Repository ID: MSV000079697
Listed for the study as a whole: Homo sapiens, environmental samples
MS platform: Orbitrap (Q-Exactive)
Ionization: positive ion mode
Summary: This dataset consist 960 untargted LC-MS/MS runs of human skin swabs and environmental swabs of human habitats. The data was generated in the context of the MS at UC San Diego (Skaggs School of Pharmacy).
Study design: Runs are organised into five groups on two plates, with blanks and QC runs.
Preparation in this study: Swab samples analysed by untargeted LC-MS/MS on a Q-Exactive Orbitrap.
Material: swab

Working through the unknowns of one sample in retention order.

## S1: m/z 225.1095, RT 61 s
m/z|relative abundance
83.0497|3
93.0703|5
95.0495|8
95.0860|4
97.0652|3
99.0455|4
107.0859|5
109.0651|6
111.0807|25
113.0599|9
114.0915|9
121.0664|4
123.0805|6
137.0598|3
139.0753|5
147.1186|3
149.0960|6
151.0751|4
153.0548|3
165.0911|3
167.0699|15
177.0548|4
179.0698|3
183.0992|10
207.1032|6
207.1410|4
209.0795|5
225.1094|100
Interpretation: Best ion formula, uncertain: C10H18NaO4+. A better scan would help confirm this.
Peaks: 83.0497 C5H7O+ | 93.0703 C7H9+ | 95.0495 C6H7O+ | 95.0860 C7H11+ | 97.0652 C6H9O+ | 107.0859 C8H11+ | 109.0651 C7H9O+ | 111.0807 C7H11O+ | 113.0599 C6H9O2+ | 137.0598 C8H9O2+ loss of C2H9NaO2 | 139.0753 C8H11O2+ loss of C2H7NaO2 | 151.0751 C9H11O2+ loss of CH7NaO2 | 165.0911 C10H13O2+ loss of H5NaO2 | 183.0992 C8H16NaO3+ loss of C2H2O | 209.0795 C9H14NaO4+ loss of CH4 | 225.1094 precursor

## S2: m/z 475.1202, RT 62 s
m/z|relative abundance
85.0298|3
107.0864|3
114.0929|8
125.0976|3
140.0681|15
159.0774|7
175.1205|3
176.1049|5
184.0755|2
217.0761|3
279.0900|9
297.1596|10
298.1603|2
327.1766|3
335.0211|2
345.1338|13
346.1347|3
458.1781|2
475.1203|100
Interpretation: Composition C21H24NaO11+; not identified further. This ion alone may not settle the call.

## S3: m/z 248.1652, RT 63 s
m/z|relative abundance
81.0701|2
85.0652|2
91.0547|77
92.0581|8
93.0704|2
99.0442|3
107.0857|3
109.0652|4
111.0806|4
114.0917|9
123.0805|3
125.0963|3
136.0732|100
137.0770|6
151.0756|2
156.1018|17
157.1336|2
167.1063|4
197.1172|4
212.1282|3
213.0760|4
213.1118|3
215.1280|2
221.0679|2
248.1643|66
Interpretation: Composition C15H22NO2+; not identified further.

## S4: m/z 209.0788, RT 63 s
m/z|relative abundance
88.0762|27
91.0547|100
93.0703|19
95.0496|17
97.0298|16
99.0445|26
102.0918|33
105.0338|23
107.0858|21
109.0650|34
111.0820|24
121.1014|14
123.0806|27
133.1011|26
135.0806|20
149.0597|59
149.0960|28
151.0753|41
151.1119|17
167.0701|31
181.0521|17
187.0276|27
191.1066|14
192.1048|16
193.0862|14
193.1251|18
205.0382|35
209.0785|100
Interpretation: C9H14NaO4+; most likely C9H14O4 as [M+Na]+. No structure assigned. A better scan would help confirm this.
Peaks: 91.0547 C7H7+ | 93.0703 C7H9+ | 95.0496 C6H7O+ | 99.0445 C5H7O2+ | 105.0338 C7H5O+ | 107.0858 C8H11+ | 109.0650 C7H9O+ | 149.0597 C9H9O2+ loss of H5NaO2 | 151.0753 C9H11O2+ loss of H3NaO2 | 167.0701 C9H11O3+ loss of H3NaO | 209.0785 precursor

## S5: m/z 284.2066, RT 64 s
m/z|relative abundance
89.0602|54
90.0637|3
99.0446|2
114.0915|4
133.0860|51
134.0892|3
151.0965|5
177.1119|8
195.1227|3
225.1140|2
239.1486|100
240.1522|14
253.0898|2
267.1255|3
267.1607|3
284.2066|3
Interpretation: Tentatively 3,6,9,12,15-Pentaoxaheptadecan-1-ol, CCOCCOCCOCCOCCOCCO (C12H26O6, [M+NH4]+).
Chance of each structure for C12H26O6 [M+NH4]+: 3,6,9,12,15-Pentaoxaheptadecan-1-ol, CCOCCOCCOCCOCCOCCO: 0.54 | not listed: 0.46
Peaks: 89.0602 C4H9O2+ | 133.0860 C6H13O3+ | 151.0965 C6H15O4+ | 239.1486 C10H23O6+ loss of C2H7N | 284.2066 precursor

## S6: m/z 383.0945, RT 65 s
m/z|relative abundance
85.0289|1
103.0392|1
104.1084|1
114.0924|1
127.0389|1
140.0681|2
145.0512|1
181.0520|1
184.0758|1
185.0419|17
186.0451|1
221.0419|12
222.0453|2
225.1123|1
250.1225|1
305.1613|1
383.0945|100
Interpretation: Likely Benzoic acid + 1O, 2MeO, O-Hex, COc1cc(C(=O)OC2OC(CO)C(O)C(O)C2O)cc(OC)c1O or a close isomer (C15H20O10, [M+Na]+).
Chance of each structure for C15H20O10 [M+Na]+: Benzoic acid + 1O, 2MeO, O-Hex, COc1cc(C(=O)OC2OC(CO)C(O)C(O)C2O)cc(OC)c1O: 0.13 | Glucosyringic acid, COc1cc(C(=O)O)cc(OC)c1OC1OC(CO)C(O)C(O)C1O: 0.04 | not listed: 0.83
Peaks: 85.0289 C4H5O2+ | 103.0392 C4H7O3+ | 127.0389 C6H7O3+ | 185.0419 C6H10NaO5+ | 221.0419 C9H10NaO5+ | 225.1123 C12H17O4+ | 383.0945 precursor

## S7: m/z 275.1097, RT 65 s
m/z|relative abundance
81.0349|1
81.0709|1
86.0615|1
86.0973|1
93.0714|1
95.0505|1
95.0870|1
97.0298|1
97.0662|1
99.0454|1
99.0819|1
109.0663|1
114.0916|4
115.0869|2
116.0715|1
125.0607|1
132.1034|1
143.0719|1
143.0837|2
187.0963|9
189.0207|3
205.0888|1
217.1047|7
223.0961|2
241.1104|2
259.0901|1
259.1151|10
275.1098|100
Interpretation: Best ion formula, uncertain: C10H20NaO7+. A better scan would help confirm this.

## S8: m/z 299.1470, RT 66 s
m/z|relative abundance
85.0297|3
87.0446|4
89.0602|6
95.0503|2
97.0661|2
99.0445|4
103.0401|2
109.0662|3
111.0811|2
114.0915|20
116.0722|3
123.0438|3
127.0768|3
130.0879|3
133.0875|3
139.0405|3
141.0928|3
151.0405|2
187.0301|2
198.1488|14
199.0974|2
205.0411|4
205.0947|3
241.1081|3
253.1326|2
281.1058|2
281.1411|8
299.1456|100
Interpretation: Best ion formula, uncertain: C13H24NaO6+. A better scan would help confirm this.
